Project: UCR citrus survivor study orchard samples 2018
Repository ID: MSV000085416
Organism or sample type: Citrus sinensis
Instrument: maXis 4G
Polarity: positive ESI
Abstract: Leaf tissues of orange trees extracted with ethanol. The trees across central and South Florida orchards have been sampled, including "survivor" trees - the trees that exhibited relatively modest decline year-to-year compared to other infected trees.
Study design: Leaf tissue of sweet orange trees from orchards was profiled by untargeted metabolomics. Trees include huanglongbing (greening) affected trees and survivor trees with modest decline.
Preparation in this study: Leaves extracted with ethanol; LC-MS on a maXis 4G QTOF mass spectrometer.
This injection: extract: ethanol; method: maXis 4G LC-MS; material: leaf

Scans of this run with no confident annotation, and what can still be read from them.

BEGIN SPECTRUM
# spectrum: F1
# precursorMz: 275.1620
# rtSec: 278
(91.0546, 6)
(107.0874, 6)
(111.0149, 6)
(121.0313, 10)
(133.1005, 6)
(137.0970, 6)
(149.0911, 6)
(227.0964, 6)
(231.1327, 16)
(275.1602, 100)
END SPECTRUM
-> Fragments with one fitting formula: 91.0546 C7H7+. Commonly read as 91.0546 (benzyl or tropylium), though other structures fit.

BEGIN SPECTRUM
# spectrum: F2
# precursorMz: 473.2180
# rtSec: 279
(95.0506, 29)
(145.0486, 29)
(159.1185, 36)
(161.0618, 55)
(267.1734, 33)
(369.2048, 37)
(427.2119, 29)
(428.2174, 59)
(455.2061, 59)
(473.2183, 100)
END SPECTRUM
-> Composition C26H33O8+; not identified further. A better scan would help confirm this.

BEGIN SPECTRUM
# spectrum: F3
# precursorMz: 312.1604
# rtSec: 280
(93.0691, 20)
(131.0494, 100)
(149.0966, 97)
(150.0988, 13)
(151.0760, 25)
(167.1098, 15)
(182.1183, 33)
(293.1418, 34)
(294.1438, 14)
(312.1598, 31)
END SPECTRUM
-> Tentative composition C19H22NO3+. Estimated probability 0.83.
Peak formulas, by exact mass: 312.1598: C19H22NO3+ precursor; 293.1418: C19H19NO2+•; 182.1183: C10H16NO2+; 151.0760: C9H11O2+; 149.0966: C10H13O+; 131.0494: C9H7O+; 93.0691: C7H9+

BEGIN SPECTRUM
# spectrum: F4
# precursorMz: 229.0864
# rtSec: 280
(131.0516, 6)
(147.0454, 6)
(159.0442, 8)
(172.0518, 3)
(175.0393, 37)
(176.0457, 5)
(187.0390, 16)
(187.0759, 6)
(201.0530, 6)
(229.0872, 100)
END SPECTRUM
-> Ion C14H13O3+, likely [M+H]+ of C14H12O3; structure open. A better scan would help confirm this. Estimated probability 0.91.
Peak formulas, by exact mass: 229.0872: C14H13O3+ precursor; 187.0759: C12H11O2+ (C2H2O lost); 187.0390: C11H7O3+ (C3H6 lost); 175.0393: C10H7O3+ (C4H6 lost); 159.0442: C10H7O2+ (C4H6O lost)
Structure candidates for C14H12O3 [M+H]+, most likely first: 0.17 Seselin, CC1(C)C=Cc2c(ccc3ccc(=O)oc23)O1; 0.10 Xanthyletin, CC1(C)C=Cc2cc3ccc(=O)oc3cc2O1; 0.73 not listed

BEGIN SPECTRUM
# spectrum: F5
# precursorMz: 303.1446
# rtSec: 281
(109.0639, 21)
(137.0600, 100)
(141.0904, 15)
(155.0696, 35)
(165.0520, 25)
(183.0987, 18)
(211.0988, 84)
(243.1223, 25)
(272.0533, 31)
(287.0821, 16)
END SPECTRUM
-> Losses from the precursor: C2H4O2 to 243.1223. Fragments with one fitting formula: 137.0600 C8H9O2+.

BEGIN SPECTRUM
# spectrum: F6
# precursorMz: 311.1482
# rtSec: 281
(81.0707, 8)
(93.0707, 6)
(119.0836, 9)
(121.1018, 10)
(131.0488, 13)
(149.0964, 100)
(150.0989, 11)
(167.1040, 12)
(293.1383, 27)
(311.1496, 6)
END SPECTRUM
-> Losses from the precursor: H2O to 293.1383, C6H10O5 to 149.0964. Formula candidates: C16H23O6+ (score 0.76, explains 41%). If right, neutral C16H22O6, [M+H]+. If C16H23O6+: fragment formulas: 293.1383 C16H21O5+, 149.0964 C10H13O+, 131.0488 C9H7O+, 121.1018 C9H13+, 93.0707 C7H9+, 81.0707 C6H9+.

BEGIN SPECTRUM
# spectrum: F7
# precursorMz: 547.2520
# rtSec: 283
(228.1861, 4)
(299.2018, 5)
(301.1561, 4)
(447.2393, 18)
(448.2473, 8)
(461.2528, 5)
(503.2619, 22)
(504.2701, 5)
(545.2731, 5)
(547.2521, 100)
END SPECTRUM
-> Tentative composition C27H40NaO10+. Estimated probability 0.83.
Peak formulas, by exact mass: 547.2521: C27H40NaO10+ precursor; 503.2619: C26H40NaO8+ (CO2 lost); 448.2473: C25H36O7+•; 447.2393: C25H35O7+; 299.2018: C20H27O2+

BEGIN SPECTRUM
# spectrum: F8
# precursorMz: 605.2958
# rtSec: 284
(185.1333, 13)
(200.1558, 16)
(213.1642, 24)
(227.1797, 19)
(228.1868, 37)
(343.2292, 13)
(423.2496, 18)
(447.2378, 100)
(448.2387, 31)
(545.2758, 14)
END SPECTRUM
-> Losses from the precursor: C2H4O2 to 545.2758.

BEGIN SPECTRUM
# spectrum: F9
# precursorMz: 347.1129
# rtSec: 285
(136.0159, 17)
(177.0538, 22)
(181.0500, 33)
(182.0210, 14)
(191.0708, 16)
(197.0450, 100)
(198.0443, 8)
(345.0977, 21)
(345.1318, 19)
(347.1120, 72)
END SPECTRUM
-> Ion C18H19O7+, likely [M+H]+ of C18H18O7; structure open. Estimated probability 0.77.
Peak formulas, by exact mass: 347.1120: C18H19O7+ precursor; 197.0450: C9H9O5+; 191.0708: C11H11O3+; 182.0210: C8H6O5+•; 181.0500: C9H9O4+; 177.0538: C10H9O3+; 136.0159: C7H4O3+•
Structure candidates for C18H18O7 [M+H]+, most likely first: 0.05 3',5-Dihydroxy-4',6,7-trimethoxyflavanone, COc1ccc(C2CC(=O)c3c(cc(OC)c(OC)c3O)O2)cc1O; 0.04 Agestricin D, COc1cc(C2CC(=O)c3c(cc(OC)c(O)c3OC)O2)ccc1O; 0.04 5,2'-Dihydroxy-6,7,6'-trimethoxyflavanone, COc1cc2c(c(O)c1OC)C(=O)CC(c1c(O)cccc1OC)O2; 0.04 COc1ccc(C2CC(=O)c3c(cc(OC)c(O)c3OC)O2)cc1O; 0.83 not listed

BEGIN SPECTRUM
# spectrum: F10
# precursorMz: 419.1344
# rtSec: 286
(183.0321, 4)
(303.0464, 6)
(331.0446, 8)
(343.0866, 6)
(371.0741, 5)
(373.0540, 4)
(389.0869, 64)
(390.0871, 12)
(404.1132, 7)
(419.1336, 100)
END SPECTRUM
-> Ion C21H23O9+, likely [M+H]+ of C21H22O9; structure open. Likely class: Flavonoids. Estimated probability 0.83.
Peak formulas, by exact mass: 419.1336: C21H23O9+ precursor; 389.0869: C19H17O9+ (C2H6 lost); 331.0446: C16H11O8+ (C5H12O lost)

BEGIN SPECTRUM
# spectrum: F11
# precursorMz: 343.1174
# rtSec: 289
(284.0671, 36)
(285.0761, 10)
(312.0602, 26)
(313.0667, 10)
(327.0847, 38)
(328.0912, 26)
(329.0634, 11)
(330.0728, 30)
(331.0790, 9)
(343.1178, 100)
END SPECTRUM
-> Ion C19H19O6+, likely [M+H]+ of C19H18O6; structure open.

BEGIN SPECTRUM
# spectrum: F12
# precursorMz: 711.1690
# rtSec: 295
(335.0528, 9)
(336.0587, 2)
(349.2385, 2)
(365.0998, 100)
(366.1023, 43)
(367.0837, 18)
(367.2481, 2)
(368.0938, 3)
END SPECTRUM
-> Tentative composition C36H32NaO14+. Estimated probability 0.83.
Peak formulas, by exact mass: 365.0998: C19H18NaO6+; 335.0528: C17H12NaO6+
Structure candidates for C18H16O7 [2M+Na]+, most likely first: 0.25 Trypacidin, COC(=O)C1=CC(=O)C=C(OC)C12Oc1cc(C)cc(OC)c1C2=O; 0.75 not listed

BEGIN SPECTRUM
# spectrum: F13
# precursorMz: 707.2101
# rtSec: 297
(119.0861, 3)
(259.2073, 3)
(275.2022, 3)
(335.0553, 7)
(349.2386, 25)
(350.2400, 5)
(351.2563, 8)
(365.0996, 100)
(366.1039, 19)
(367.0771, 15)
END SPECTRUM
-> Tentative composition C38H36NaO12+. Estimated probability 0.57.
Peak formulas, by exact mass: 365.0996: C19H18NaO6+; 335.0553: C19H11O6+

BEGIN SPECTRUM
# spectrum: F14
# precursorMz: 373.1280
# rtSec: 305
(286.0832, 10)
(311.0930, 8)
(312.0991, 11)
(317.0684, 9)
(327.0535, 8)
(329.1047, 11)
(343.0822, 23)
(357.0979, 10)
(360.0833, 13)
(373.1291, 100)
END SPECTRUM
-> Composition C20H21O7+; not identified further.

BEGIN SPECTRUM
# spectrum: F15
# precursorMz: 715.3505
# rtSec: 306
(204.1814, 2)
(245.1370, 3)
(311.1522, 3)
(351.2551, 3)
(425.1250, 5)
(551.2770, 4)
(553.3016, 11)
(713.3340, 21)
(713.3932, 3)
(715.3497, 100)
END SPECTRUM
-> Tentative composition C33H56NaO15+. A better scan would help confirm this.

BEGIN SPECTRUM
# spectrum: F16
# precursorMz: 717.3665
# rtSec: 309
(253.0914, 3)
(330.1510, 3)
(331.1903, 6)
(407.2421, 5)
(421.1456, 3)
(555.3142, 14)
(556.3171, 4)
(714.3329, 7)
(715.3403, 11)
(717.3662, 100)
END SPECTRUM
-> Losses from the precursor: C6H10O5 to 555.3142.

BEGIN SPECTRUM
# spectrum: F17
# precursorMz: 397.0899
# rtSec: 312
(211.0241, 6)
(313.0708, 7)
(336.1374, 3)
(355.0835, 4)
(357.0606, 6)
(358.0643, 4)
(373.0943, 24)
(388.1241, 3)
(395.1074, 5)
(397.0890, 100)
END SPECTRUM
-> Ion C19H18NaO8+, likely [M+Na]+ of C19H18O8; structure open.

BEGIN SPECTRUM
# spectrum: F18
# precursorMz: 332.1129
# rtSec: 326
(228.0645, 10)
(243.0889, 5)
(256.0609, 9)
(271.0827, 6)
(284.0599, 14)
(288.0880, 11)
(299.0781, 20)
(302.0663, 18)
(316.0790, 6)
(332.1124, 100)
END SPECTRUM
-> Composition C17H18NO6+; not identified further. A better scan would help confirm this.

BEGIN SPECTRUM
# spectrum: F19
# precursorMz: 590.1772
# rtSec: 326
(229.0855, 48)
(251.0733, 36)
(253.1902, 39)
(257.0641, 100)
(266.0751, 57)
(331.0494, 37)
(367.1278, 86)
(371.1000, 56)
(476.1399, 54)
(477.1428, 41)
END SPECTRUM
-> Unassigned.

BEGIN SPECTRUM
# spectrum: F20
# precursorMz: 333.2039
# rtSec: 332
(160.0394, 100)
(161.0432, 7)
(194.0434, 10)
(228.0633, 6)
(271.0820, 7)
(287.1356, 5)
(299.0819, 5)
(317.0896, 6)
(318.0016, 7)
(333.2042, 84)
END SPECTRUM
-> No confident match or formula.

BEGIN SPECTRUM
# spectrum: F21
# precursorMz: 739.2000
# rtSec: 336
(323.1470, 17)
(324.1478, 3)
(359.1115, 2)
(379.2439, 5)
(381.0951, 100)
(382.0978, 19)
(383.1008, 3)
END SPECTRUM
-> Tentative composition C38H36NaO14+. A better scan would help confirm this. Estimated probability 0.79.
Peak formulas, by exact mass: 381.0951: C19H18NaO7+; 379.2439: C29H31+; 323.1470: C15H24NaO6+

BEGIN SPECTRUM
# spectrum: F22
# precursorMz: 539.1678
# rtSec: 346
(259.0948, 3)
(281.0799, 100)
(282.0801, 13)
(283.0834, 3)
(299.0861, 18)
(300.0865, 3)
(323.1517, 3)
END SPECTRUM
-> Composition C30H28NaO8+; not identified further. A better scan would help confirm this.

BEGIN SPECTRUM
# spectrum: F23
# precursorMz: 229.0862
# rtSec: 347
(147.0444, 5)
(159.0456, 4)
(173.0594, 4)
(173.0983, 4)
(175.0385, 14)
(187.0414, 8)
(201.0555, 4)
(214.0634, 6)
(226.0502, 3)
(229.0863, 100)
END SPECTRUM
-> Composition C14H13O3+; not identified further. A better scan would help confirm this.

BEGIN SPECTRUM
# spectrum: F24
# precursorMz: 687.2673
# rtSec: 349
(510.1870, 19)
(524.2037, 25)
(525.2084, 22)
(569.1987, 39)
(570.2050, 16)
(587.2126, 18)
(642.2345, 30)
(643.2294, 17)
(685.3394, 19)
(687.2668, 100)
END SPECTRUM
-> Formula candidates: C36H39N4O10+ (score 0.17, explains 77%).

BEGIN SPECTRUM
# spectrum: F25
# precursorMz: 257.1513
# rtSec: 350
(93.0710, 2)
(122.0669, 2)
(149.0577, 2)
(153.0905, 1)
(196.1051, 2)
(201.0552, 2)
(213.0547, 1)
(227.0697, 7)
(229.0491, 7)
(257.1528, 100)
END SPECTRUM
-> Composition C15H22NaO2+; not identified further. This ion alone may not settle the call.

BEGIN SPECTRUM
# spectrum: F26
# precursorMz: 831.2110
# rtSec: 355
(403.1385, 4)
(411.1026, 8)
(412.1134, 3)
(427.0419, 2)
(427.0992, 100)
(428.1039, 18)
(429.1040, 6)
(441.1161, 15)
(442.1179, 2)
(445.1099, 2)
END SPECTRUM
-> Tentative composition C40H40NaO18+. Estimated probability 0.87.
Peak formulas, by exact mass: 441.1161: C21H22NaO9+; 427.0992: C20H20NaO9+; 411.1026: C29H15O3+

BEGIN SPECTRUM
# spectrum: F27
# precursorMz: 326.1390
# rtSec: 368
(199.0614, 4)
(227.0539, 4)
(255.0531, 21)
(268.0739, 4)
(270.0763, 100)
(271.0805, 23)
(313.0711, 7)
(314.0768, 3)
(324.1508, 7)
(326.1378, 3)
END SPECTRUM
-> Losses from the precursor: C4H8 to 270.0763. Formula candidates: C19H20NO4+ (score 0.85, explains 41%).

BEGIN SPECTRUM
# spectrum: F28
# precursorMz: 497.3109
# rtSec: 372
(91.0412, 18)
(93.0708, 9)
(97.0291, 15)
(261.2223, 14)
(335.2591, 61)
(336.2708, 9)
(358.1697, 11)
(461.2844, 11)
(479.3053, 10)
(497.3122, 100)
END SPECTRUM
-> Composition C27H45O8+; not identified further.

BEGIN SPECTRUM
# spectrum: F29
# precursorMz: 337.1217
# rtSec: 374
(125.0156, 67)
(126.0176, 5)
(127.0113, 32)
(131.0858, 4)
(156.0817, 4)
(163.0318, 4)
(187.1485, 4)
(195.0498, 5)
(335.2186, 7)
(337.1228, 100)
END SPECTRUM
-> [M+H]+ of C19H17ClN4, probably Fenbuconazole, N#CC(CCc1ccc(Cl)cc1)(Cn1cncn1)c1ccccc1. Estimated probability 0.82.
Peak formulas, by exact mass: 337.1228: C19H18ClN4+ precursor; 163.0318: C10H8Cl+; 156.0817: C11H10N+; 131.0858: C10H11+; 125.0156: C7H6Cl+ chlorobenzyl
Structure candidates for C19H17ClN4 [M+H]+, most likely first: 0.82 Fenbuconazole, N#CC(CCc1ccc(Cl)cc1)(Cn1cncn1)c1ccccc1; 0.18 not listed

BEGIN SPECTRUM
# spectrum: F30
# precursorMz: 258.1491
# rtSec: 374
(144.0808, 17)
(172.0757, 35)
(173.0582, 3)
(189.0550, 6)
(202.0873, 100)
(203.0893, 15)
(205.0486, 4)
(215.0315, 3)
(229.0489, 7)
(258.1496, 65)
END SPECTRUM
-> Ion C16H20NO2+, likely [M+H]+ of C16H19NO2; structure open. Estimated probability 0.84.
Peak formulas, by exact mass: 258.1496: C16H20NO2+ precursor; 202.0873: C12H12NO2+ (C4H8 lost); 172.0757: C11H10NO+ (C5H10O lost); 144.0808: C10H10N+
Structure candidates for C16H19NO2 [M+H]+, most likely first: 0.31 4-methoxy-1-methyl-3-(3-methylbut-2-enyl)quinolin-2-one, COc1c(CC=C(C)C)c(=O)n(C)c2ccccc12; 0.69 not listed

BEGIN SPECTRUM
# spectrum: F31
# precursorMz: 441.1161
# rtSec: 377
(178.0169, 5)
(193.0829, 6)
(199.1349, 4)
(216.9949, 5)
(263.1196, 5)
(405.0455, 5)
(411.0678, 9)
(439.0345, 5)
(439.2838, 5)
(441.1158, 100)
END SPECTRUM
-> Composition C21H22NaO9+; not identified further.

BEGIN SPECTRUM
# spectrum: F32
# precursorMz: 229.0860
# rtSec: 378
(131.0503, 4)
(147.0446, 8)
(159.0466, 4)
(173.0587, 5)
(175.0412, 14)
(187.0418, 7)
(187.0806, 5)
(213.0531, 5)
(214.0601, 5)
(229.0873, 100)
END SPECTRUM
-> Composition C14H13O3+; not identified further.

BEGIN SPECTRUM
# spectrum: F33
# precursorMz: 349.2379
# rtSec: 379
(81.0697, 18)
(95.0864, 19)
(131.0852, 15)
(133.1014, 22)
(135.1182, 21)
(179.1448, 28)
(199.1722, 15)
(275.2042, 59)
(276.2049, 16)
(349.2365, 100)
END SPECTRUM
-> Composition C21H33O4+; not identified further.

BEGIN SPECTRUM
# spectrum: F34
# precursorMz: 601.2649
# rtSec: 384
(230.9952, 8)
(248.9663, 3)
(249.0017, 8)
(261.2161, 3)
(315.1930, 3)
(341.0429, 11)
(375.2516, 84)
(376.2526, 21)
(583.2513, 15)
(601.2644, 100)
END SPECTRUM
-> Tentative composition C27H46NaO11S+. A better scan would help confirm this. Estimated probability 0.80.
Peak formulas, by exact mass: 601.2644: C27H46NaO11S+ precursor; 375.2516: C21H36NaO4+; 230.9952: C8H7O6S+
